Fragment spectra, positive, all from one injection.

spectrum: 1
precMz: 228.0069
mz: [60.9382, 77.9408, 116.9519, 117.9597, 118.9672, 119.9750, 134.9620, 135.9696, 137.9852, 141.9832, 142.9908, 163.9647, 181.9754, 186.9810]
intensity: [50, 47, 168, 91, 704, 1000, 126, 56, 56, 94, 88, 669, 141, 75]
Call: Reads as inorganic or metal-containing ion. Retention time: 7.3 min.

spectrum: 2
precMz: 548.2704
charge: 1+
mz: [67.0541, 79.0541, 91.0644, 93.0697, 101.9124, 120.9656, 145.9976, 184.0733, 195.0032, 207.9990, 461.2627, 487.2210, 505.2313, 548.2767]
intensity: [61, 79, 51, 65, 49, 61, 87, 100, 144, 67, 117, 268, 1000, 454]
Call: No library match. Formula: undetermined. Fragments with one fitting formula: 93.0697 C7H9+, 79.0541 C6H7+, 67.0541 C5H7+. Retention time: 7.3 min.

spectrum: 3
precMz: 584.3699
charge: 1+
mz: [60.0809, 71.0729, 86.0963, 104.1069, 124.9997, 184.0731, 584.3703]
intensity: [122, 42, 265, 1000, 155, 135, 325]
assignment: ["C3H10N+", null, "C5H12N+", "C5H14NO+", "C2H6O4P+", "C5H15NO4P+", "C31H55NO7P+ (precursor)"]
Call: Ion formula probably C31H55NO7P+. Likely class: Glycerophospholipids. Retention time: 7.3 min.

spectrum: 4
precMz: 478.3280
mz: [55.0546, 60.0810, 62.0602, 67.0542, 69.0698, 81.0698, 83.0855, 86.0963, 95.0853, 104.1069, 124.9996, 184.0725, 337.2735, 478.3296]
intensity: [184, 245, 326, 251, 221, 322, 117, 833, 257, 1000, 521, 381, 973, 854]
assignment: ["C4H7+", "C3H10N+", "C2H8NO+", "C5H7+", "C5H9+", "C6H9+", "C6H11+", "C5H12N+", "C7H11+", "C5H14NO+", "C2H6O4P+", "C5H15NO4P+", "C21H37O3+", "C24H49NO6P+ (precursor)"]
Call: Tentatively the lipid LPC O-16:2 (C24H48NO6P, [M+H]+). Retention time: 7.3 min.

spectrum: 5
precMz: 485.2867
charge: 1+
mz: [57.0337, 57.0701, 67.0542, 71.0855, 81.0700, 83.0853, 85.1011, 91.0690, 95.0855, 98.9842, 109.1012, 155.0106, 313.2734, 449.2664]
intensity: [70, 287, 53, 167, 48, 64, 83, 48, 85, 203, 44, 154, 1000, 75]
assignment: ["C3H5O+", "C4H9+", "C5H7+", "C5H11+", "C6H9+", "C6H11+", "C6H13+", null, "C7H11+", "H4O4P+", "C8H13+", "C3H8O5P+", "C19H37O3+", "C22H42O7P+"]
Call: Tentatively the lipid LPG 16:0 (C22H45O9P, [M+H]+). Retention time: 7.3 min.

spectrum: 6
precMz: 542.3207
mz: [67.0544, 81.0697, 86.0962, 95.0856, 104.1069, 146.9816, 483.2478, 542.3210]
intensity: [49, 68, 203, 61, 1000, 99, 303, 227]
assignment: ["C5H7+", "C6H9+", "C5H12N+", "C7H11+", "C5H14NO+", "C2H5NaO4P+", "C23H41NaO7P+", "C26H50NNaO7P+ (precursor)"]
Call: Ion C26H50NNaO7P+, likely [M+Na]+ of C26H50NO7P; structure open. Likely class: Glycerophospholipids. Retention time: 7.3 min.

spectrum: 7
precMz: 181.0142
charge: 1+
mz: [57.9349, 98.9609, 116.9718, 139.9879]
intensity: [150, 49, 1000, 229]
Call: Reads as inorganic or metal-containing ion. Retention time: 7.4 min.

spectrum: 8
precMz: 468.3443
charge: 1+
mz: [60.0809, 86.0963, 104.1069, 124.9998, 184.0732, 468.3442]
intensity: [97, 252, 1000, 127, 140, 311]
assignment: ["C3H10N+", "C5H12N+", "C5H14NO+", "C2H6O4P+", "C5H15NO4P+", "C23H51NO6P+ (precursor)"]
Call: Likely the lipid LPC O-15:0 (C23H50NO6P, [M+H]+). Retention time: 7.5 min.

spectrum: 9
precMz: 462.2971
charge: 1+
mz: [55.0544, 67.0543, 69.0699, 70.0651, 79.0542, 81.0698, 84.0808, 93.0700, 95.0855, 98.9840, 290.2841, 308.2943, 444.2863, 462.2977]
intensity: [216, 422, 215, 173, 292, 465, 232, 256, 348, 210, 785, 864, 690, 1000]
assignment: ["C4H7+", "C5H7+", "C5H9+", "C4H8N+", "C6H7+", "C6H9+", "C5H10N+", "C7H9+", "C7H11+", "H4O4P+", "C20H36N+", "C20H38NO+", "C23H43NO5P+", "C23H45NO6P+ (precursor)"]
Call: Likely the lipid LPE O-18:3 (C23H44NO6P, [M+H]+). Retention time: 7.5 min.

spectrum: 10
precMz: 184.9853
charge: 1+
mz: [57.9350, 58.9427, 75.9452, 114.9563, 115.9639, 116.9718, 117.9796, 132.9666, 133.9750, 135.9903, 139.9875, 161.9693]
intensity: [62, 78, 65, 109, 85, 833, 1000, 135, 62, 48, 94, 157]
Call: Reads as inorganic or metal-containing ion. Retention time: 7.5 min.

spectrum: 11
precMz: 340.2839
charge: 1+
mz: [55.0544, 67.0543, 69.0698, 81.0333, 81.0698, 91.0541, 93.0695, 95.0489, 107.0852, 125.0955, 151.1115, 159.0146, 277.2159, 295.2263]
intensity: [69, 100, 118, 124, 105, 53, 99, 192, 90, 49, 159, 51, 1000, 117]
assignment: ["C4H7+", "C5H7+", "C5H9+", "C5H5O+", "C6H9+", "C7H7+", "C7H9+", "C6H7O+", "C8H11+", "C8H13O+", "C10H15O+", null, "C18H29O2+", "C18H31O3+"]
Call: Ion C20H38NO3+, likely [M+NH4]+ of C20H34O3; structure open. Retention time: 7.5 min.

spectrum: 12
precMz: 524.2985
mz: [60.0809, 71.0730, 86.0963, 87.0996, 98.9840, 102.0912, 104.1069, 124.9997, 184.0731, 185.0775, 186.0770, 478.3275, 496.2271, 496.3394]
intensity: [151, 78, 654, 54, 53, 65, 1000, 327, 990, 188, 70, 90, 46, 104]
assignment: ["C3H10N+", null, "C5H12N+", null, "H4O4P+", "C5H12NO+", "C5H14NO+", "C2H6O4P+", "C5H15NO4P+", null, null, null, null, null]
Call: Tentatively the lipid PC 16:1;O (C24H46NO9P, [M+H]+). Retention time: 7.6 min.

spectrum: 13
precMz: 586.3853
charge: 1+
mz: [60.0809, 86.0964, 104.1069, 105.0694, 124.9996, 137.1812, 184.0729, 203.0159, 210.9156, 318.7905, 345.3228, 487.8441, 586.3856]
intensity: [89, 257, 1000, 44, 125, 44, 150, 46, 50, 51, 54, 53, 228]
assignment: ["C3H10N+", "C5H12N+", "C5H14NO+", "C8H9+", "C2H6O4P+", null, "C5H15NO4P+", null, null, null, null, null, "C31H57NO7P+ (precursor)"]
Call: Tentatively the lipid LPC 23:4 (C31H56NO7P, [M+H]+). Retention time: 7.6 min.

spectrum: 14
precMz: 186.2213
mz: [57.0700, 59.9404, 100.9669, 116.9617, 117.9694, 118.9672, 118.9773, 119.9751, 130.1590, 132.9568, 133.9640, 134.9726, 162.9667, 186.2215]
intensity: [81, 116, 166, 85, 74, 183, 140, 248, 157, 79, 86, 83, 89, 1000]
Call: Composition C12H28N+; not identified further. Retention time: 7.6 min.

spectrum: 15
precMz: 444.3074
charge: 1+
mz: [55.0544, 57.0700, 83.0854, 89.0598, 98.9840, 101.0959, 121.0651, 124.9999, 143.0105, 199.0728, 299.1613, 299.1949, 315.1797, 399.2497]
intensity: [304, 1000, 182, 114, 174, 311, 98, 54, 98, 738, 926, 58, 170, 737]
assignment: ["C4H7+", "C4H9+", "C6H11+", "C4H9O2+", "H4O4P+", "C6H13O+", "C8H9O+", "C2H6O4P+", "C2H8O5P+", "C6H16O5P+", "C12H28O6P+", null, null, "C18H40O7P+"]
Call: Ion C20H47NO7P+, likely [M+NH4]+ of C20H43O7P; structure open. A better scan would help confirm this. Retention time: 7.6 min.

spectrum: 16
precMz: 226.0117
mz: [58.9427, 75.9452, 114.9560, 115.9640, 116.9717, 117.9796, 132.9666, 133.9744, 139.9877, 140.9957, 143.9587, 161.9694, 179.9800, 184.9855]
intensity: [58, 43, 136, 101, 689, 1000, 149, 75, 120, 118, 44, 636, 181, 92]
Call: Reads as inorganic or metal-containing ion. Retention time: 7.7 min.

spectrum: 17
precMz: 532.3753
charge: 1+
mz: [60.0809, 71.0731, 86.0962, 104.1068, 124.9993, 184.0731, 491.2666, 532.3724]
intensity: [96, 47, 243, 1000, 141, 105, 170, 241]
assignment: ["C3H10N+", null, "C5H12N+", "C5H14NO+", "C2H6O4P+", "C5H15NO4P+", null, "C28H55NO6P+ (precursor)"]
Call: Tentatively the lipid LPC O-20:3 (C28H54NO6P, [M+H]+). Retention time: 7.7 min.

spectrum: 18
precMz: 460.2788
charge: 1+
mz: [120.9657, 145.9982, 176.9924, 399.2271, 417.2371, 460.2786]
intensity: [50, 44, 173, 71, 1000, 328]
assignment: [null, "C2H6NNaO3P+", "C3H7NaO5P+", "C19H37NaO5P+", "C19H39NaO6P+", "C21H44NNaO6P+ (precursor)"]
Call: Tentatively the lipid LPE O-16:1 (C21H44NO6P, [M+Na]+). Retention time: 7.7 min.

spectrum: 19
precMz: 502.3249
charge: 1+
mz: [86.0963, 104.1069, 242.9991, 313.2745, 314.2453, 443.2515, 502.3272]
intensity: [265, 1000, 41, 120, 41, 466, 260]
assignment: ["C5H12N+", "C5H14NO+", null, "C19H37O3+", null, "C21H41NaO6P+", "C24H50NNaO6P+ (precursor)"]
Call: Ion C24H50NNaO6P+, likely [M+Na]+ of C24H50NO6P; structure open. Likely class: Glycerophospholipids. Retention time: 7.7 min.

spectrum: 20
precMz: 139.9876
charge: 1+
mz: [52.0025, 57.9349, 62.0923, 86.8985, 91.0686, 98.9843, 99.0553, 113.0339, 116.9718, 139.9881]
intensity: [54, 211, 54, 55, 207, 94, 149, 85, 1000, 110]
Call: Reads as inorganic or metal-containing ion. Retention time: 7.8 min.

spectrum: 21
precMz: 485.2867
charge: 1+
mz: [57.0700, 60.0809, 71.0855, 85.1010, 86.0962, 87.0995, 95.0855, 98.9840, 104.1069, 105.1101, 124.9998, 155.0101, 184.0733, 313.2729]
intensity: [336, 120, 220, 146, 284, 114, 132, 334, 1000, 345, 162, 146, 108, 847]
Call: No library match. Formula: undetermined. Fragments with one fitting formula: 104.1069 C5H14NO+, 95.0855 C7H11+, 86.0962 C5H12N+, 85.1010 C6H13+, 71.0855 C5H11+, 60.0809 C3H10N+, 57.0700 C4H9+. Often a marker: 104.1069 (choline); isomers are possible. Retention time: 7.8 min.

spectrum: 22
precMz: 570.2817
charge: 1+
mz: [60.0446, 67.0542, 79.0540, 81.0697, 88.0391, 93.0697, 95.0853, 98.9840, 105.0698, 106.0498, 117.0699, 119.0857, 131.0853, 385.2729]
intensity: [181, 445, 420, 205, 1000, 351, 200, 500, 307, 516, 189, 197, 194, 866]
assignment: ["C2H6NO+", "C5H7+", "C6H7+", "C6H9+", "C3H6NO2+", "C7H9+", "C7H11+", "H4O4P+", "C8H9+", "C3H8NO3+", "C9H9+", "C9H11+", "C10H11+", "C25H37O3+"]
Call: Tentatively the lipid LPS 22:6 (C28H44NO9P, [M+H]+). Retention time: 7.8 min.

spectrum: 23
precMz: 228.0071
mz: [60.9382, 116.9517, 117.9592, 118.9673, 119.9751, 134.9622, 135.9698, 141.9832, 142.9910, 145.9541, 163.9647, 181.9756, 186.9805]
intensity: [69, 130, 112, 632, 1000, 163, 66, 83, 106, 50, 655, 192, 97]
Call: Reads as inorganic or metal-containing ion. Retention time: 7.8 min.

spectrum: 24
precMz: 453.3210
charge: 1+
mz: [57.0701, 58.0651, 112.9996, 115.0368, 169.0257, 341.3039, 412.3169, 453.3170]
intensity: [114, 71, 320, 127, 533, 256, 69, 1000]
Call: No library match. Formula: undetermined. Fragments with one fitting formula: 58.0651 C3H8N+, 57.0701 C4H9+. Retention time: 7.8 min.

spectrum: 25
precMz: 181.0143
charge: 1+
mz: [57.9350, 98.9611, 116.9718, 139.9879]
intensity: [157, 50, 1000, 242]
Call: Reads as inorganic or metal-containing ion. Retention time: 7.8 min.

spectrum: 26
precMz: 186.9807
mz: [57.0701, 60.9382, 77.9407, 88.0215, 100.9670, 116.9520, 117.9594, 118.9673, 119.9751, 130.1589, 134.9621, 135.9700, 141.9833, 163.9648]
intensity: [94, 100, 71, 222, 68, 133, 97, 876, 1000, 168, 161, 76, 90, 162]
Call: Reads as inorganic or metal-containing ion. Retention time: 7.8 min.

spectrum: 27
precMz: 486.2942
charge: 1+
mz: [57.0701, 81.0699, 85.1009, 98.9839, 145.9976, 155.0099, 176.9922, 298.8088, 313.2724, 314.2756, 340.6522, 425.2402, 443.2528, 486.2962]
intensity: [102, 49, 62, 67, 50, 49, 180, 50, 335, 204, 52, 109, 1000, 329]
assignment: ["C4H9+", "C6H9+", "C6H13+", null, "C2H6NNaO3P+", null, "C3H7NaO5P+", null, "C19H37O3+", null, null, null, "C21H41NaO6P+", "C23H46NNaO6P+ (precursor)"]
Call: Likely the lipid LPE O-18:2 (C23H46NO6P, [M+Na]+). Retention time: 7.9 min.

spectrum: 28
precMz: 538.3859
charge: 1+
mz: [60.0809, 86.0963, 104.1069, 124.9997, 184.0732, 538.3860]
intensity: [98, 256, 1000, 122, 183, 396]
assignment: ["C3H10N+", "C5H12N+", "C5H14NO+", "C2H6O4P+", "C5H15NO4P+", "C27H57NO7P+ (precursor)"]
Call: Tentatively the lipid LPC 19:0 (C27H56NO7P, [M+H]+). Retention time: 7.9 min.

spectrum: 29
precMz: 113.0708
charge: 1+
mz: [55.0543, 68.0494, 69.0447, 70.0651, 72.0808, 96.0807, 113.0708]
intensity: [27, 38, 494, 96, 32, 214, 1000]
assignment: ["C4H7+", "C4H6N+", "C3H5N2+", "C4H8N+", null, null, "C5H9N2O+ (precursor)"]
Call: Likely OCCn1ccnc1 (C5H8N2O, [M+H]+). Likely class: Azoles. Retention time: 7.9 min.
Structure candidates for C5H8N2O [M+H]+, most likely first: OCCn1ccnc1 (0.75); none of these (0.25)

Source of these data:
Sample origin: Mus musculus
MS platform: Q Exactive
Preparation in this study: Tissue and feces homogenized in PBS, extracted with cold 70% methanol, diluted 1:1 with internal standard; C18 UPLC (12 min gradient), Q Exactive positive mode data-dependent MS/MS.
Run details: material: ileum; extract: 70% methanol; genotype: Baat knockout
Study: BAAT knockout mouse metabolome
MassIVE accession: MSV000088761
